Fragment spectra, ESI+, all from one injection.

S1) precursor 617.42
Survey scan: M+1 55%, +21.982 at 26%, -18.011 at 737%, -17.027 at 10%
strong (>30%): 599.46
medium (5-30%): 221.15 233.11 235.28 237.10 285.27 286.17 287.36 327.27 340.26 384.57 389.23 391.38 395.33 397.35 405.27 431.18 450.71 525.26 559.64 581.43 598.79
Tentative composition C40H57O5+. The call may need more than this one scan. Eluted at 3231 s. Energy setting: 35.

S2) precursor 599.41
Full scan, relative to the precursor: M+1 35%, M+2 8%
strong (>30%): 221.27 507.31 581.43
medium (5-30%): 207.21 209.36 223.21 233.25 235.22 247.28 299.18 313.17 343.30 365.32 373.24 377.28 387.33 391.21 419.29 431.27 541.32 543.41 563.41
Tentative composition C40H55O4+. The call may need more than this one scan. Eluted at 3232 s. Energy setting: 35.

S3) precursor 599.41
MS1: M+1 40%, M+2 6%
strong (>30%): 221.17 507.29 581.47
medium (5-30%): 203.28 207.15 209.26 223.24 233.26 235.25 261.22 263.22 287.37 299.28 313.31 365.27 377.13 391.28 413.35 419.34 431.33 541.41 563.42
Tentative composition C40H55O4+. The call may need more than this one scan. Eluted at 3234 s. Energy setting: 35.

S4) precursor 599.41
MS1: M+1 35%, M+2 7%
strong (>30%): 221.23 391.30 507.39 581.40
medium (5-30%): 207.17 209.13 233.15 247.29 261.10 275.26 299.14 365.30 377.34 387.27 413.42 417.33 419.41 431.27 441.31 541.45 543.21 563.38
Tentative composition C40H55O4+. The call may need more than this one scan. Confidence 0.75. Eluted at 3236 s. Energy setting: 35.

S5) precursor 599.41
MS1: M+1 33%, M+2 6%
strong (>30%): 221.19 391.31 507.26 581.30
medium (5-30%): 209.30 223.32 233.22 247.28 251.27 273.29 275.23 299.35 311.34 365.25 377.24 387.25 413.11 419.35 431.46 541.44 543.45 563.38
Tentative composition C40H55O4+. The call may need more than this one scan. Eluted at 3238 s. Energy setting: 35.

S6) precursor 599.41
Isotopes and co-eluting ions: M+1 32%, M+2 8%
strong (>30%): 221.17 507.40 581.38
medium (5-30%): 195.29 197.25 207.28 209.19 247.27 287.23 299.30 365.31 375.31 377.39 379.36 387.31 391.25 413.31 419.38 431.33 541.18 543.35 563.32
Tentative composition C40H55O4+. The call may need more than this one scan. Eluted at 3240 s. Energy setting: 35.

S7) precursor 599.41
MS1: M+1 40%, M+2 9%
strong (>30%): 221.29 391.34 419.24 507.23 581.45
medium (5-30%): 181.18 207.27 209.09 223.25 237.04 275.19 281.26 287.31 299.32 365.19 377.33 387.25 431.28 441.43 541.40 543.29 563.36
Tentative composition C40H55O4+. The call may need more than this one scan. Eluted at 3242 s. Energy setting: 35.

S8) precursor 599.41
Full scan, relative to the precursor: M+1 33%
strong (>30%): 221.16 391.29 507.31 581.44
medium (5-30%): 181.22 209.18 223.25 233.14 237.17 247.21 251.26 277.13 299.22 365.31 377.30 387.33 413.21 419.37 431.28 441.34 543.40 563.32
Tentative composition C40H55O4+. The call may need more than this one scan. Eluted at 3244 s. Energy setting: 35.

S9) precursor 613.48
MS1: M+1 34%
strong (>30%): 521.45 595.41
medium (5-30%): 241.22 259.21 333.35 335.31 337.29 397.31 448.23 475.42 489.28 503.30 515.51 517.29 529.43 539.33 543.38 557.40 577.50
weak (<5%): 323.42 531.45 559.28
Tentative composition C39H65O5+. The call may need more than this one scan. Eluted at 3245 s. Energy setting: 35.

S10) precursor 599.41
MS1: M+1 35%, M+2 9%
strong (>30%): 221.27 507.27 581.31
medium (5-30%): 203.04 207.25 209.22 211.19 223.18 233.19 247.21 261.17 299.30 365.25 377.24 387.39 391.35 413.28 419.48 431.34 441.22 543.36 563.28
Tentative composition C40H55O4+. The call may need more than this one scan. Eluted at 3246 s. Energy setting: 35.

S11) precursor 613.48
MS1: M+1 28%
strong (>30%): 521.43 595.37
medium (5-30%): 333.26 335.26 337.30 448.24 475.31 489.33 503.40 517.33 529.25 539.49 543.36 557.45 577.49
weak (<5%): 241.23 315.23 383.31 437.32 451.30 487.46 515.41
Tentative composition C39H65O5+. The call may need more than this one scan. Eluted at 3246 s. Energy setting: 35.

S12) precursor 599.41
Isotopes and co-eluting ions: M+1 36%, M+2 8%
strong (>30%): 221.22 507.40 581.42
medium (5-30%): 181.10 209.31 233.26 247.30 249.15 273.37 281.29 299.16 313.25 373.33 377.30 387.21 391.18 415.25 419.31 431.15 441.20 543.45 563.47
Tentative composition C40H55O4+. The call may need more than this one scan. Eluted at 3248 s. Energy setting: 35.

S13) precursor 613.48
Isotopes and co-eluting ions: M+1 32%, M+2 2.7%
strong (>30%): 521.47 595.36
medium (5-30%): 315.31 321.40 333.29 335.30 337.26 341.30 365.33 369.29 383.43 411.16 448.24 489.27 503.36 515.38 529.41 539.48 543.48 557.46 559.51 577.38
Tentative composition C39H65O5+. The call may need more than this one scan. Eluted at 3248 s. Energy setting: 35.

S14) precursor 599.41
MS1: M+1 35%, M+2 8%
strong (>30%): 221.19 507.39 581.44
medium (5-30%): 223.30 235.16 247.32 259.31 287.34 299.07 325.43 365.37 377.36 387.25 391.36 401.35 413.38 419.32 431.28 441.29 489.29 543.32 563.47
Tentative composition C40H55O4+. The call may need more than this one scan. Confidence 0.79. Eluted at 3250 s. Energy setting: 35.

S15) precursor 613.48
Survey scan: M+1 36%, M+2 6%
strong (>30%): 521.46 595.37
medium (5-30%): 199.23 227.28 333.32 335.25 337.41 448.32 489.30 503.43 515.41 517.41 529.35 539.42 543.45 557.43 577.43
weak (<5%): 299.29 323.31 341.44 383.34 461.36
Tentative composition C39H65O5+. The call may need more than this one scan. Eluted at 3252 s. Energy setting: 35.

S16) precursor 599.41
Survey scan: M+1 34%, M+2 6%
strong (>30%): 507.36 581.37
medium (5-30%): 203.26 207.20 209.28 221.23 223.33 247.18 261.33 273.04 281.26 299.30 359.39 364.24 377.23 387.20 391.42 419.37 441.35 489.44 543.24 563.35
Tentative composition C40H55O4+. The call may need more than this one scan. Confidence 0.75. Eluted at 3252 s. Energy setting: 35.

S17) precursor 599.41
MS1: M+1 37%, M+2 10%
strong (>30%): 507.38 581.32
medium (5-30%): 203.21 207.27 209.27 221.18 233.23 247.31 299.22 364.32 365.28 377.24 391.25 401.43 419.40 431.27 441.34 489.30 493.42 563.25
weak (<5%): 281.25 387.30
Tentative composition C40H55O4+. The call may need more than this one scan. Eluted at 3254 s. Energy setting: 35.

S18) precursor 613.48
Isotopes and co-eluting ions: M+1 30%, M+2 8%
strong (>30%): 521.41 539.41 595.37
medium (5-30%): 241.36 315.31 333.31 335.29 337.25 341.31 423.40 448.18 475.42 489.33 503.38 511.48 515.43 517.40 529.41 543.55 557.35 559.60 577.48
Tentative composition C39H65O5+. The call may need more than this one scan. Eluted at 3256 s. Energy setting: 35.

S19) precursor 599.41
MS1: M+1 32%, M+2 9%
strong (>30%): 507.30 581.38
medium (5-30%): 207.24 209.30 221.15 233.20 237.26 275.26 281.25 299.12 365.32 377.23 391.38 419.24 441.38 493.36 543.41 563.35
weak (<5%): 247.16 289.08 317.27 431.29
Tentative composition C40H55O4+. The call may need more than this one scan. Eluted at 3256 s. Energy setting: 35.

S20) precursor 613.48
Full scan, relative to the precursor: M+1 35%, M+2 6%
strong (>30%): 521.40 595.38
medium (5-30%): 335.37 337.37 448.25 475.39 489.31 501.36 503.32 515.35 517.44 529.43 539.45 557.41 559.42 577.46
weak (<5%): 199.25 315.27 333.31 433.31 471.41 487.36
Tentative composition C39H65O5+. The call may need more than this one scan. Eluted at 3258 s. Energy setting: 35.

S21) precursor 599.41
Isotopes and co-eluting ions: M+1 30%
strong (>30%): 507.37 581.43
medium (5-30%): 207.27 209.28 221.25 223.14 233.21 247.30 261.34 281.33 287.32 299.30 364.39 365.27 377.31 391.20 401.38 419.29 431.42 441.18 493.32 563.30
Tentative composition C40H55O4+. The call may need more than this one scan. Eluted at 3259 s. Energy setting: 35.

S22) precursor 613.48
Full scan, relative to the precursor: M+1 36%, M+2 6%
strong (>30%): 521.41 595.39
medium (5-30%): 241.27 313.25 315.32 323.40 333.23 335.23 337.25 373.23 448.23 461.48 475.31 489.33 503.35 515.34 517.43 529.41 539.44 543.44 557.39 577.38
Tentative composition C39H65O5+. The call may need more than this one scan. Eluted at 3264 s. Energy setting: 35.
